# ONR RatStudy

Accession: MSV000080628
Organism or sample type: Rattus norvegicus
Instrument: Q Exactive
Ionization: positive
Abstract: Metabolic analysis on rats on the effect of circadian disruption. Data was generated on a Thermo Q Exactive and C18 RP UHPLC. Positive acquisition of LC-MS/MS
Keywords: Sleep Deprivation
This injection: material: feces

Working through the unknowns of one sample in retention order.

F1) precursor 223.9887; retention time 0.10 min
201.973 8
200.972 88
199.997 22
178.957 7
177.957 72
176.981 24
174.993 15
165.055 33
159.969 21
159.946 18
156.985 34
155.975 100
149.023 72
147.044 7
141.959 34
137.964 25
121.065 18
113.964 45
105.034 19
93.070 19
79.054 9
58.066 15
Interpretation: Reads as inorganic or metal-containing ion.

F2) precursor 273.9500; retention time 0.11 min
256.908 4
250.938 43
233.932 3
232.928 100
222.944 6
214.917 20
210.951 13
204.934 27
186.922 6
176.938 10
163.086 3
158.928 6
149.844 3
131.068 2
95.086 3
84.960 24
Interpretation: Reads as inorganic or metal-containing ion.

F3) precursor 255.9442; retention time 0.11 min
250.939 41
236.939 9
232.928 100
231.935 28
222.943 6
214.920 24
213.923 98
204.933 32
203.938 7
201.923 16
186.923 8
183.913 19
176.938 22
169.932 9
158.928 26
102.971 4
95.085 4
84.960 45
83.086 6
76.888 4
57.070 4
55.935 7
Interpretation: Reads as inorganic or metal-containing ion.

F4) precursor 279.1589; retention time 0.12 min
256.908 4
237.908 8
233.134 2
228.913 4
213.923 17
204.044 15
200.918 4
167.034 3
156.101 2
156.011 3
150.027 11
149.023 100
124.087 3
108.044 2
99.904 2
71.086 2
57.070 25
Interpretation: Ion C16H23O4+, likely [M+H]+ of C16H22O4; structure open. This scan alone may not settle the call.
Fragment ions: 149.023 C8H5O3+ (C8H18O lost); 57.070 C4H9+
Ranked candidates for C16H22O4 [M+H]+: Octyl hydrogen phthalate, CCCCCCCCOC(=O)c1ccccc1C(=O)O, p=0.23; Diisobutyl phthalate, CC(C)COC(=O)c1ccccc1C(=O)OCC(C)C, p=0.09; Dibutyl phthalate, CCCCOC(=O)c1ccccc1C(=O)OCCCC, p=0.04; 2-Methyl butyl propyl phthalate, CCCOC(=O)c1ccccc1C(=O)OCC(C)CC, p=0.04; not listed, p=0.60

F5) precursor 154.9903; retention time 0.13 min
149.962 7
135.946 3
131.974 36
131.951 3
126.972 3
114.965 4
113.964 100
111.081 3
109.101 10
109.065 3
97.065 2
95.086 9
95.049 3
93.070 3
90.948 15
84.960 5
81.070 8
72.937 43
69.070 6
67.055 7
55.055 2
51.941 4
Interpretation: Reads as inorganic or metal-containing ion.

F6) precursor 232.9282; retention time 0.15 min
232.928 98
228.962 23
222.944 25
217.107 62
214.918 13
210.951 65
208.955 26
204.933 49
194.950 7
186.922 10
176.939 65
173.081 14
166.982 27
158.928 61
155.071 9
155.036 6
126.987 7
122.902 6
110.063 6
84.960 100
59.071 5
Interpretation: Reads as inorganic or metal-containing ion.

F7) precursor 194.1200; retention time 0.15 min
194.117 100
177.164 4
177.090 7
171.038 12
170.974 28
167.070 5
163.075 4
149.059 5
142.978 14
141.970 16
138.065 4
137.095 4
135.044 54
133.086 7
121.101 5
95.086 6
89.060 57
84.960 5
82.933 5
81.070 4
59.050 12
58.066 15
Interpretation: Ion C11H16NO2+, likely [M+H]+ of C11H15NO2; structure open.
Fragment ions: 194.117 C11H16NO2+ precursor; 177.090 C11H13O2+ (NH3 lost); 163.075 C10H11O2+ (CH5N lost); 149.059 C9H9O2+ (C2H7N lost); 137.095 C9H13O+ (C2H3NO lost); 135.044 C8H7O2+ (C3H9N lost); 121.101 C9H13+ (C2H3NO2 lost); 95.086 C7H11+ (C4H5NO2 lost); 81.070 C6H9+ (C5H7NO2 lost); 59.050 C3H7O+ (C8H9NO lost); 58.066 C3H8N+ (C8H8O2 lost)

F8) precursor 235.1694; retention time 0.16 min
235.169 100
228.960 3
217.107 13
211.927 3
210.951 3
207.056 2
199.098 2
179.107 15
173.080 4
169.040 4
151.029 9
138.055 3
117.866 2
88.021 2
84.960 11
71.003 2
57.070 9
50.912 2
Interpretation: Tentatively 3,5-Ditert-butyl-4-hydroxybenzaldehyde, CC(C)(C)c1cc(C=O)cc(C(C)(C)C)c1O (C15H22O2, [M+H]+).

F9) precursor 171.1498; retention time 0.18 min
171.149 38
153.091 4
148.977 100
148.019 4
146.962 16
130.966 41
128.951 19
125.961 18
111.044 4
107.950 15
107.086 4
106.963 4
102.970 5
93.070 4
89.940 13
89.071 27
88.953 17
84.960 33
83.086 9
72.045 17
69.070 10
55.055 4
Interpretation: Tentative composition C9H19N2O+. Some main peaks are unassigned, so the spectrum may be mixed.

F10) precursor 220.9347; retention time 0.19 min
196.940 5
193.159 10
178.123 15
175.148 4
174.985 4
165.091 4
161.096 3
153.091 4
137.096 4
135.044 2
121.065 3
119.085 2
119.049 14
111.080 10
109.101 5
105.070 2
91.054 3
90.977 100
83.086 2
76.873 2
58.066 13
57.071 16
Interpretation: Reads as inorganic or metal-containing ion. This scan alone may not settle the call.

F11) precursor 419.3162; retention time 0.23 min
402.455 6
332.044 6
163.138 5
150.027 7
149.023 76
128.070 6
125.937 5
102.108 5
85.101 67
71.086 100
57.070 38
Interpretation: Ion C26H43O4+, likely [M+H]+ of C26H42O4; structure open. Class: Benzene and substituted derivatives.
Fragment ions: 149.023 C8H5O3+; 85.101 C6H13+; 71.086 C5H11+; 57.070 C4H9+
Ranked candidates for C26H42O4 [M+H]+: Diisononyl phthalate, CC(C)CCCCCCOC(=O)c1ccccc1C(=O)OCCCCCCC(C)C, p=0.30; Bis(3,5,5-trimethylhexyl) phthalate, CC(CCOC(=O)c1ccccc1C(=O)OCCC(C)CC(C)(C)C)CC(C)(C)C, p=0.05; bis(2,4-dimethylheptyl) benzene-1,2-dicarboxylate, CCCC(C)CC(C)COC(=O)c1ccccc1C(=O)OCC(C)CC(C)CCC, p=0.03; not listed, p=0.62

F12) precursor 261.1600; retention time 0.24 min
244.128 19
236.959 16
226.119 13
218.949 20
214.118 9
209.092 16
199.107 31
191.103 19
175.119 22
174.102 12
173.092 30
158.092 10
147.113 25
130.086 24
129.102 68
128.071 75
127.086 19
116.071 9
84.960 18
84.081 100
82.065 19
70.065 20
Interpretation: Fragments with one fitting formula: 116.071 C5H10NO2+, 84.081 C5H10N+, 82.065 C5H8N+, 70.065 C4H8N+. Commonly read as 84.081 (lysine or pipecolate immonium), 70.065 (proline immonium), though other structures fit. Formula candidates: C15H21N2O2+ 0.20. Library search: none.

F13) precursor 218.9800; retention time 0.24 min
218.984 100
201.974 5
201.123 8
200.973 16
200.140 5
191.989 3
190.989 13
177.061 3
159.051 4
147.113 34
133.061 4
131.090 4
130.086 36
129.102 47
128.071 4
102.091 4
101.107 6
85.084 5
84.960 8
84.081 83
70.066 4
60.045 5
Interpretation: Reads as inorganic or metal-containing ion. This scan alone may not settle the call.

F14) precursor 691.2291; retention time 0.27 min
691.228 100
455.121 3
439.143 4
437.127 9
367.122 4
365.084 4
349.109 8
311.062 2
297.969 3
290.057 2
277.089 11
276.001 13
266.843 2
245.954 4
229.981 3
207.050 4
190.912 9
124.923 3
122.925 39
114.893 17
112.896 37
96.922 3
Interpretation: Tentative composition C24H44NaO21+. This scan alone may not settle the call.

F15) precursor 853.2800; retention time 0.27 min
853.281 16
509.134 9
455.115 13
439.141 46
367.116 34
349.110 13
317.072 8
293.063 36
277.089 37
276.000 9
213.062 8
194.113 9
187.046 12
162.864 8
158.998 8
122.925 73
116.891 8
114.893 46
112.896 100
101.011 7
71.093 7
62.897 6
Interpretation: Tentative composition C30H54NaO26+. Another ion of the same compound would help confirm this. Some main peaks are unassigned, so the spectrum may be mixed.

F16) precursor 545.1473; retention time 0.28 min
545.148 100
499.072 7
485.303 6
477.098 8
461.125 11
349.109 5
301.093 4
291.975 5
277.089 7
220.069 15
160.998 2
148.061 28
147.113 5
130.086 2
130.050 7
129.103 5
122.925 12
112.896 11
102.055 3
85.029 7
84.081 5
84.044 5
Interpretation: Fragments with one fitting formula: 130.050 C5H8NO3+, 102.055 C4H8NO2+, 85.029 C4H5O2+, 84.081 C5H10N+, 84.044 C4H6NO+. Commonly read as 84.081 (lysine or pipecolate immonium), 84.044 (glutamate or glutamine fragment), though other structures fit. Formula: undetermined. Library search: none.

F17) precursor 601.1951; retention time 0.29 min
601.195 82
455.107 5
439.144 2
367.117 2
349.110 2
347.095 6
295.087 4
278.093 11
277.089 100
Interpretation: Ion C21H38NaO18+, likely [M+Na]+ of C21H38O18; structure open. Class: Glycerolipids.
Fragment ions: 601.195 C21H38NaO18+ precursor; 347.095 C12H20NaO10+; 277.089 C9H18NaO8+

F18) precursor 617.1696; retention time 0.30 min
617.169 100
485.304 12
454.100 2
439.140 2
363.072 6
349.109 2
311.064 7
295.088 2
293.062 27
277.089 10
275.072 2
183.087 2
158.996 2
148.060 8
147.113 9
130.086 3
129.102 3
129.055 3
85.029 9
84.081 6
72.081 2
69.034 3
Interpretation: Mass differences fit C12H20O10 to 293.062. Fragments with one fitting formula: 85.029 C4H5O2+, 84.081 C5H10N+, 72.081 C4H10N+. Commonly read as 84.081 (lysine or pipecolate immonium), though other structures fit. Formula: undetermined. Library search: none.

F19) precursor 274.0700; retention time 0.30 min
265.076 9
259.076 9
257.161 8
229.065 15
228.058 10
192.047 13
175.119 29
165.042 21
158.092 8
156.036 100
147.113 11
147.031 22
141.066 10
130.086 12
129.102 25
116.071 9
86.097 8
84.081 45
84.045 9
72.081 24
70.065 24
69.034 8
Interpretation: Fragments with one fitting formula: 116.071 C5H10NO2+, 86.097 C5H12N+, 84.081 C5H10N+, 84.045 C4H6NO+, 72.081 C4H10N+, 70.065 C4H8N+. Commonly read as 84.081 (lysine or pipecolate immonium), 70.065 (proline immonium), though other structures fit. Formula: undetermined. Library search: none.

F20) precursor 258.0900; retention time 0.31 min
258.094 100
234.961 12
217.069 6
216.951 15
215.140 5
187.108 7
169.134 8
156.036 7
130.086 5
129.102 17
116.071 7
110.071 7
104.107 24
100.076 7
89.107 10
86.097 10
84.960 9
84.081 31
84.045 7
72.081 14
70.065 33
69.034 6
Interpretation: Fragments with one fitting formula: 116.071 C5H10NO2+, 104.107 C5H14NO+, 89.107 C4H13N2+, 86.097 C5H12N+, 84.081 C5H10N+, 84.045 C4H6NO+, 72.081 C4H10N+, 70.065 C4H8N+. Commonly read as 104.107 (choline), 86.097 (leucine or isoleucine immonium), 84.081 (lysine or pipecolate immonium), though other structures fit. Formula candidates: C10H16N3O3S+ 0.20. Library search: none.

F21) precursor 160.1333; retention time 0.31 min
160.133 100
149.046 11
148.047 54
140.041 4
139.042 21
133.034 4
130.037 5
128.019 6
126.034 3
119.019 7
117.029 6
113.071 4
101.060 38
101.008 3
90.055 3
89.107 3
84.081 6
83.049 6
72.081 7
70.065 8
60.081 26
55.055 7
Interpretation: Tentative composition C8H18NO2+. This scan alone may not settle the call.

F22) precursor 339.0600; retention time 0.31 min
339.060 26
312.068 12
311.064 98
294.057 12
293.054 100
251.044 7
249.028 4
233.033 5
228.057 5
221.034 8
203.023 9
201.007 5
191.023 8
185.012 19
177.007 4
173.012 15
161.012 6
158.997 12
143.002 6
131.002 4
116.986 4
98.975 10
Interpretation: Reads as metal adduct ion.
